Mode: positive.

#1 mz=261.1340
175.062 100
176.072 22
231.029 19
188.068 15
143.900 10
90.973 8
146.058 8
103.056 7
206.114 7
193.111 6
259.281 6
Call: Tentative formulas, best first: C13H17N4O2+ 0.09. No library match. Observed at 9.3 min.

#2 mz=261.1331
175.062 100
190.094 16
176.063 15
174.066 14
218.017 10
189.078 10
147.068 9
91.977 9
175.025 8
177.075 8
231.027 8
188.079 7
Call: [M+H]+ of C13H16N4O2; best candidate, uncertain: Diaveridine, COc1ccc(Cc2cnc(N)nc2N)cc1OC. A better scan would help confirm this. Observed at 9.4 min.
Possible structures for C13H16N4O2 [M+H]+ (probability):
- Diaveridine, COc1ccc(Cc2cnc(N)nc2N)cc1OC (56%)
- none of these (44%)
Peak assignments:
- 175.062 C8H7N4O+
- 174.066 C9H8N3O+

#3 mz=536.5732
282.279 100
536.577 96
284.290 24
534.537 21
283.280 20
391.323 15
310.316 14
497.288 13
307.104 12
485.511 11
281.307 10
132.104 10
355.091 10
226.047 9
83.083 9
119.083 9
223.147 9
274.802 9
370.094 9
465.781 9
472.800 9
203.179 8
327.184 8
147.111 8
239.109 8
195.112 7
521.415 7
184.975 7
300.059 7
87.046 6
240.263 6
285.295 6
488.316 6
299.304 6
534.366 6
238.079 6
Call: Tentative composition C36H74NO+. A better scan would help confirm this. Observed at 9.4 min.

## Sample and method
Species: Homo sapiens
MS platform: maXis impact HD
Study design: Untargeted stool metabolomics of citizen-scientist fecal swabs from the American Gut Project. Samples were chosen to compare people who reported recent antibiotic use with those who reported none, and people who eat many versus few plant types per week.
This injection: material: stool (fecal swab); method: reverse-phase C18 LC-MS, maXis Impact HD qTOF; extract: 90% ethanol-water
Title: American Gut Phase 1 - Metabolomics
Accession: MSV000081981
